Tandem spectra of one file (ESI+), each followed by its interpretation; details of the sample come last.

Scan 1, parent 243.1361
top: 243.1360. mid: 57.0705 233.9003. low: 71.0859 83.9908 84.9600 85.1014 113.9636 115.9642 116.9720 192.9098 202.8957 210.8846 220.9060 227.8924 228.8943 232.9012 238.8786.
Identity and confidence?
Ion formula C14H20NaO2+; adduct and structure open. Another ion of the same compound would help confirm this. Retention time: 6.1 min.

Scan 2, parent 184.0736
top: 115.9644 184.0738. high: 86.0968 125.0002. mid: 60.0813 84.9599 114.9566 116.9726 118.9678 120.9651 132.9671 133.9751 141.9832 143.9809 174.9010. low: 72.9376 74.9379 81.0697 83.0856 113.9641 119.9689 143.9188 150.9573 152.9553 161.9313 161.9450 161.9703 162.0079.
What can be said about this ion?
Ion formula C5H15NO4P+; adduct and structure open. Retention time: 6.1 min.

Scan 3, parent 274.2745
top: 274.2745 [C16H36NO2+ (precursor)]. mid: 88.0759 [C4H10NO+ (loss of C12H26O)]. low: 57.0704 [C4H9+] 63.0028 70.0655 [C4H8N+] 71.0863 [C5H11+] 81.0701 [C6H9+ (loss of C10H27NO2)] 84.9597 90.0550 [C3H8NO2+ (loss of C13H28)] 91.0540 99.0802 [C6H11O+ (loss of C10H25NO)] 106.0866 [C4H12NO2+ (loss of C12H24)] 133.1001 157.0023 172.9517 201.1631 256.2622.
What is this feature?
Likely formula C16H35NO2 ([M+H]+, ion C16H36NO2+). Retention time: 6.1 min.
Candidates, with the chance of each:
  Lauryldiethanolamine, CCCCCCCCCCCCN(CCO)CCO as [M+H]+, p=34%
  Palmitic acid, CCCCCCCCCCCCCCCC(=O)O as [M+NH4]+, p=30%
  Methyl pentadecanoate, CCCCCCCCCCCCCCC(=O)OC as [M+NH4]+, p=4%
  not listed, p=32%

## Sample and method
Source: Mus musculus
MS platform: Q Exactive
Extract: methanol-water (1:1)
Material: vagina
Method: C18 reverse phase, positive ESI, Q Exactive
Sex: female
Dataset: ABX 3D Mouse Plates 17-21
